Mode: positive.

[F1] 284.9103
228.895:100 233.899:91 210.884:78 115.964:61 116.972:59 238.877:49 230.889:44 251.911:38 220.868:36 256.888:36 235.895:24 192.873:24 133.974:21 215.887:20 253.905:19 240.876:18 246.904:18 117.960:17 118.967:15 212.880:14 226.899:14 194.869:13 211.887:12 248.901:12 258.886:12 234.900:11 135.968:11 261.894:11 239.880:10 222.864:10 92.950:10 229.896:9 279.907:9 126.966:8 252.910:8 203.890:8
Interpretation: Likely inorganic or metal-containing ion. RT 11.3 min.

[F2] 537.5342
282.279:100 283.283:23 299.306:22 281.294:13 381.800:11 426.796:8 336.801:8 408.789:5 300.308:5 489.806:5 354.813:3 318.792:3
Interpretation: [M+H]+ of C34H68N2O2; a weak lead is N-[2-(hexadecanoylamino)ethyl]hexadecanamide, CCCCCCCCCCCCCCCC(=O)NCCNC(=O)CCCCCCCCCCCCCCC or something close to it. Likely class: Fatty Acyls. This scan alone may not settle the call. RT 11.3 min.
Possible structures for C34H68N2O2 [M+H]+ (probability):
  N-[2-(hexadecanoylamino)ethyl]hexadecanamide, CCCCCCCCCCCCCCCC(=O)NCCNC(=O)CCCCCCCCCCCCCCC (0.53)
  none of these (0.47)
Fragment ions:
  m/z 281.294 C18H37N2+
  m/z 282.279 C18H36NO+
  m/z 299.306 C18H39N2O+

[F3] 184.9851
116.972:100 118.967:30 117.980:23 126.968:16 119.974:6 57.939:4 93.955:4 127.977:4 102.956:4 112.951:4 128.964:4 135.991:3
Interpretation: Likely inorganic or metal-containing ion. RT 11.6 min.

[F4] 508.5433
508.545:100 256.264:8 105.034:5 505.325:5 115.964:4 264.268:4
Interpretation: Composition C34H70NO+; not identified further. This scan alone may not settle the call. RT 11.7 min.

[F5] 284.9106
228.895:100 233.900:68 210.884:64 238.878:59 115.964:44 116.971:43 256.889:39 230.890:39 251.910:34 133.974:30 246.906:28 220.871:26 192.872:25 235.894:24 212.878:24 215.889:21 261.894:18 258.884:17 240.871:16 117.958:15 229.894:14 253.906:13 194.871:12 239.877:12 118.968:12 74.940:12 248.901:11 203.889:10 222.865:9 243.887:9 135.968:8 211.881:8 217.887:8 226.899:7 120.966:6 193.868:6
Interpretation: Likely inorganic or metal-containing ion. RT 11.8 min.

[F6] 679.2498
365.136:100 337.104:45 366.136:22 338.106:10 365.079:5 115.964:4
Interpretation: Ranked ion formulas (unconfirmed): C33H40N2NaO12+ 0.17. RT 11.9 min.

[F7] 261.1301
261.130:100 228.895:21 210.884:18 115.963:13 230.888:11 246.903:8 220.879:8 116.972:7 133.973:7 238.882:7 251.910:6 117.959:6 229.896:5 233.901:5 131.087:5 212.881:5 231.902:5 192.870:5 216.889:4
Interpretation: Likely inorganic or metal-containing ion. RT 12.0 min.

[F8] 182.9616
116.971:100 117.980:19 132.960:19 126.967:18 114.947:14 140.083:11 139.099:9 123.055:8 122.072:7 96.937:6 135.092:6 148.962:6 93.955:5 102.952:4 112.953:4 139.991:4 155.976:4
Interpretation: Likely inorganic or metal-containing ion. RT 12.1 min.

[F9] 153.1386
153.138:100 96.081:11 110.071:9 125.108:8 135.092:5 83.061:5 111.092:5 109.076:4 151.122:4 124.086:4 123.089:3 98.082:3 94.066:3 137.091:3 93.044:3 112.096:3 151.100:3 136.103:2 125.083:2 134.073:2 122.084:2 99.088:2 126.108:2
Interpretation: Composition C9H17N2+; not identified further. RT 12.2 min.

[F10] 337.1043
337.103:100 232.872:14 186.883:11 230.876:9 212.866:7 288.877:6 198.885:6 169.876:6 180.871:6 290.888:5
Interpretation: Best ion formula, uncertain: C18H18NaO5+. This scan alone may not settle the call. RT 12.2 min.

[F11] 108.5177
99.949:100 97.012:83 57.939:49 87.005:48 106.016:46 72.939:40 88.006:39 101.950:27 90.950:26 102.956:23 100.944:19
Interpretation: Likely inorganic or metal-containing ion. This scan alone may not settle the call. RT 12.2 min.

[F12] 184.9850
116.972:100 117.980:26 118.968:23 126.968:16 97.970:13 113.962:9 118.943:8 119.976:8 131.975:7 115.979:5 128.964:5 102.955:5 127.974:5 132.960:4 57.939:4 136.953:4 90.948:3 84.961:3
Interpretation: Likely inorganic or metal-containing ion. RT 12.2 min.

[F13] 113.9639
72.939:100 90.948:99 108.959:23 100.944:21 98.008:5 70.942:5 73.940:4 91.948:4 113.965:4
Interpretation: Likely inorganic or metal-containing ion. RT 12.4 min.

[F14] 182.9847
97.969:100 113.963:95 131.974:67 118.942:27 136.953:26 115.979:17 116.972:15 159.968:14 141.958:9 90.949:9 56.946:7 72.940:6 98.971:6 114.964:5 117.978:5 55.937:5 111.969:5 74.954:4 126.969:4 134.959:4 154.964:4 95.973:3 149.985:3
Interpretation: Likely inorganic or metal-containing ion. RT 12.4 min.

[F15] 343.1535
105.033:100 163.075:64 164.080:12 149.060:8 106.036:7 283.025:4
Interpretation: Tentatively Di(propylene glycol) dibenzoate, CC(COCC(C)OC(=O)c1ccccc1)OC(=O)c1ccccc1 (C20H22O5, [M+H]+). Likely class: Benzene and substituted derivatives. RT 12.5 min.
Possible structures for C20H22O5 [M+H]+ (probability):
  Di(propylene glycol) dibenzoate, CC(COCC(C)OC(=O)c1ccccc1)OC(=O)c1ccccc1 (0.60)
  2-(2-benzoyloxypropoxy)propyl benzoate, CC(COC(=O)c1ccccc1)OCC(C)OC(=O)c1ccccc1 (0.11)
  3-(3-benzoyloxypropoxy)propyl benzoate, O=C(OCCCOCCCOC(=O)c1ccccc1)c1ccccc1 (0.10)
  2-(1-benzoyloxypropan-2-yloxy)propyl benzoate, CC(COC(=O)c1ccccc1)OC(C)COC(=O)c1ccccc1 (0.09)
  none of these (0.10)
Fragment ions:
  m/z 105.033 C7H5O+
  m/z 149.060 C9H9O2+ (C11H14O3 lost)
  m/z 163.075 C10H11O2+ (C10H12O3 lost)

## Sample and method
Mass spectrometer: maXis
Study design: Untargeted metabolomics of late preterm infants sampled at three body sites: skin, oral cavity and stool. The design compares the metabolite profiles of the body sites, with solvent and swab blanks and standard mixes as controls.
Method: C18 RP-UPLC maXis Impact positive mode
Run type: blank
Keywords: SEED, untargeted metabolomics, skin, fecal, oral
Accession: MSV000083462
